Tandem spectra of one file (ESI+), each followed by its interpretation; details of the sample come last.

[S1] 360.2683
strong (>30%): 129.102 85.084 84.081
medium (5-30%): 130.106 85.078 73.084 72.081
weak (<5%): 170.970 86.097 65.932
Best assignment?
Ion formula probably C17H35N4O4+. What was isolated is the M+1 isotope of that ion. Estimated probability 0.82. RT 8.6 min. CE 50.

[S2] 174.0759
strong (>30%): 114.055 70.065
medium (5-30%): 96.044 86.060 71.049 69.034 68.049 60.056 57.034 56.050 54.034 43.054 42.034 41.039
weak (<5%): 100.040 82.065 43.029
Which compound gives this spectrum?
Likely formula C7H11NO4 ([M+H]+, ion C7H12NO4+). Estimated probability 0.75. The spectrum may be mixed. RT 8.1 min. CE 50.
Peak formulas, by exact mass: 41.039 = C3H5+ (C4H7NO4 lost) | 42.034 = C2H4N+ (C5H8O4 lost) | 43.054 = C3H7+ (C4H5NO4 lost) | 54.034 = C3H4N+ (C4H8O4 lost) | 56.050 = C3H6N+ (C4H6O4 lost) | 57.034 = C3H5O+ (C4H7NO3 lost) | 68.049 = C4H6N+ (C3H6O4 lost) | 69.034 = C4H5O+ (C3H7NO3 lost) | 70.065 = C4H8N+ (C3H4O4 lost) | 71.049 = C4H7O+ (C3H5NO3 lost) | 86.060 = C4H8NO+ (C3H4O3 lost) | 96.044 = C5H6NO+ (C2H6O3 lost) | 114.055 = C5H8NO2+ (C2H4O2 lost)

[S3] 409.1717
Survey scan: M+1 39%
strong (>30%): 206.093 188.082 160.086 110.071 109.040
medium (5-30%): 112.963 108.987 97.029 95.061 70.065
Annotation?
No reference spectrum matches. Tentative formulas, best first: C18H25N4O7+ 0.32. Neutral losses: C8H13NO5 to 206.093. Small ions: 110.071 C5H8N3+, 109.040 C5H5N2O+, 97.029 C5H5O2+, 95.061 C5H7N2+, 70.065 C4H8N+. RT 7.9 min. CE 50.

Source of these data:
Source: Escherichia coli
Mass spectrometer: Thermo Orbitrap Exploris 240
This injection: strain: clinical isolate; dose: 4x MIC; time: 0 h; material: culture supernatant
Project: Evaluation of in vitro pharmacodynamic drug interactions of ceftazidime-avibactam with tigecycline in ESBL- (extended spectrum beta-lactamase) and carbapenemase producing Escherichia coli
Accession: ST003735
